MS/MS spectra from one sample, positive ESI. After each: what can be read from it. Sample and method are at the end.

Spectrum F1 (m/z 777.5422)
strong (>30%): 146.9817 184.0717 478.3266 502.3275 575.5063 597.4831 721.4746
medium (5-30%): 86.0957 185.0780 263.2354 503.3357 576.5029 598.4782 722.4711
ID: Losses from the precursor: C4H8 to 721.4746, C6H12O6 to 597.4831. Fragments with one fitting formula: 86.0957 C5H12N+. RT 406 s.

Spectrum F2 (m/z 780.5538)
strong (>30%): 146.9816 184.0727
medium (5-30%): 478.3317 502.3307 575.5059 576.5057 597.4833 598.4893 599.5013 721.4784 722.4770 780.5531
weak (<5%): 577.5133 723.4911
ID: Ion formula probably C42H80NNaO8P+. Class: Glycerophospholipids. RT 399 s.
Fragment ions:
146.9816 C2H5NaO4P+
575.5059 C37H67O4+
721.4784 C39H71NaO8P+ loss of C3H9N
722.4770 C38H70NNaO8P+ loss of C4H10
723.4911 C39H73NaO8P+ loss of C3H7N
780.5531 C42H80NNaO8P+ (precursor)

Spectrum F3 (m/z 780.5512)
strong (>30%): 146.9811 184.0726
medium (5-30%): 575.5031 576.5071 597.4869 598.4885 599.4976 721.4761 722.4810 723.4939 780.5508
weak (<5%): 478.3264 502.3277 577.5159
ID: Ion formula probably C42H80NNaO8P+. Class: Glycerophospholipids. RT 432 s.
Fragment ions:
146.9811 C2H5NaO4P+
721.4761 C39H71NaO8P+ loss of C3H9N
723.4939 C39H73NaO8P+ loss of C3H7N
780.5508 C42H80NNaO8P+ (precursor)

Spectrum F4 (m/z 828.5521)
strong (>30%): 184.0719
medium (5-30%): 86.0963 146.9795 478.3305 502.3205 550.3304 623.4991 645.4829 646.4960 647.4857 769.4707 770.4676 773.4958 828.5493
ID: Ion formula probably C46H80NNaO8P+. Class: Glycerophospholipids. RT 415 s.
Fragment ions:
86.0963 C5H12N+
769.4707 C43H71NaO8P+ loss of C3H9N
770.4676 C42H70NNaO8P+ loss of C4H10
828.5493 C46H80NNaO8P+ (precursor)

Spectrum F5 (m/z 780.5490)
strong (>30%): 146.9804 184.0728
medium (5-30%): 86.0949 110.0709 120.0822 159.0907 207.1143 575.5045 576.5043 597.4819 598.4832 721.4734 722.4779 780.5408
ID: Ion formula probably C42H80NNaO8P+. Class: Glycerophospholipids. RT 352 s.
Fragment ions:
86.0949 C5H12N+
146.9804 C2H5NaO4P+
721.4734 C39H71NaO8P+ loss of C3H9N
780.5408 C42H80NNaO8P+ (precursor)

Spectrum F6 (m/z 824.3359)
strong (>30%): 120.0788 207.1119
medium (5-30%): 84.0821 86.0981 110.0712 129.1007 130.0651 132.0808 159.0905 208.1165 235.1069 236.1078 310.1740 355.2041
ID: Fragments with one fitting formula: 132.0808 C9H10N+, 130.0651 C9H8N+. RT 314 s.

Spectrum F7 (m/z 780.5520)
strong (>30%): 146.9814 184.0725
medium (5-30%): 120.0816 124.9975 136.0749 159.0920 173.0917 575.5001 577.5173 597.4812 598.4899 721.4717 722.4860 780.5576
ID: Ion formula probably C42H80NNaO8P+. Class: Glycerophospholipids. RT 351 s.
Fragment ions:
120.0816 C8H10N+
136.0749 C8H10NO+
146.9814 C2H5NaO4P+
173.0917 C10H14NaO+
721.4717 C39H71NaO8P+ loss of C3H9N
780.5576 C42H80NNaO8P+ (precursor)

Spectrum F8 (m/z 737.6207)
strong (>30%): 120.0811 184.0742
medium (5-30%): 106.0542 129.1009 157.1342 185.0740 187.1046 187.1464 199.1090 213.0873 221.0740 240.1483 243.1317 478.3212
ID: Fragments with one fitting formula: 157.1342 C8H17N2O+, 120.0811 C8H10N+. Commonly read as 120.0811 (phenylalanine immonium), though other structures fit. RT 351 s.

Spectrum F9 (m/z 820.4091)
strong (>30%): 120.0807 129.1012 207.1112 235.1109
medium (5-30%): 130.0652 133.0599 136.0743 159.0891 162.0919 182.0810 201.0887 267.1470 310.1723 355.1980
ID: Fragments with one fitting formula: 130.0652 C9H8N+, 120.0807 C8H10N+. Commonly read as 120.0807 (phenylalanine immonium), though other structures fit. RT 305 s.

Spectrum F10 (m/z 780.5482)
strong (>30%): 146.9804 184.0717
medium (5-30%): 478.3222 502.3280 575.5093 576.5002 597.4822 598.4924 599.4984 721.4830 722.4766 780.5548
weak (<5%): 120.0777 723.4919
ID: Ion formula probably C42H80NNaO8P+. Class: Glycerophospholipids. RT 367 s.
Fragment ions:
120.0777 C6H11NNa+
146.9804 C2H5NaO4P+
478.3222 C22H50NNaO6P+
722.4766 C38H70NNaO8P+ loss of C4H10
723.4919 C39H73NaO8P+ loss of C3H7N
780.5548 C42H80NNaO8P+ (precursor)

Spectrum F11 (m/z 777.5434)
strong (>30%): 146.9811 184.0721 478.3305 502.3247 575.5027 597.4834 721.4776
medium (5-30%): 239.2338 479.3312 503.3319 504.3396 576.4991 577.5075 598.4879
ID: Losses from the precursor: C4H8 to 721.4776, C6H12O6 to 597.4834. RT 411 s.

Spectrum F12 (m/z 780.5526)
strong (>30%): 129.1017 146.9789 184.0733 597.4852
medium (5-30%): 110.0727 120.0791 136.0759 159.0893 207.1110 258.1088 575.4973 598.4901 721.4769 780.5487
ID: Ion formula probably C44H79NO8P+. Class: Glycerophospholipids. RT 336 s.
Fragment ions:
120.0791 C8H10N+
136.0759 C8H10NO+
258.1088 C8H21NO6P+
721.4769 C41H70O8P+ loss of C3H9N
780.5487 C44H79NO8P+ (precursor)

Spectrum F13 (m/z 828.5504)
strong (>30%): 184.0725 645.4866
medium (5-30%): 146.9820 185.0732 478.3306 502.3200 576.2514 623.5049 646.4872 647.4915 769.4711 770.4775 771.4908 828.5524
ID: Ion formula probably C46H80NNaO8P+. Class: Glycerophospholipids. RT 419 s.
Fragment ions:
623.5049 C41H67O4+
769.4711 C43H71NaO8P+ loss of C3H9N
770.4775 C42H70NNaO8P+ loss of C4H10
771.4908 C43H73NaO8P+ loss of C3H7N
828.5524 C46H80NNaO8P+ (precursor)

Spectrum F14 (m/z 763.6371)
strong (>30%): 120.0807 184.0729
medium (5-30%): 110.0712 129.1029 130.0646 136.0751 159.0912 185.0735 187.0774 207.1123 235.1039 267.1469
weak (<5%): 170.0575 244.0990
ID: Fragments with one fitting formula: 129.1029 C6H13N2O+, 120.0807 C8H10N+. Commonly read as 120.0807 (phenylalanine immonium), though other structures fit. RT 308 s.

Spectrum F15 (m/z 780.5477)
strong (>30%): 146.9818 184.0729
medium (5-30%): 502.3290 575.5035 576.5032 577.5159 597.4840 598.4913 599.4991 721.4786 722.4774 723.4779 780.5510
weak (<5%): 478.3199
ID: Ion formula probably C42H80NNaO8P+. Class: Glycerophospholipids. RT 372 s.
Fragment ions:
146.9818 C2H5NaO4P+
721.4786 C39H71NaO8P+ loss of C3H9N
722.4774 C38H70NNaO8P+ loss of C4H10
780.5510 C42H80NNaO8P+ (precursor)

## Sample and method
Acquired on: maXis
Sample metadata: run type: blank
Project: S aureus infection biomarkers
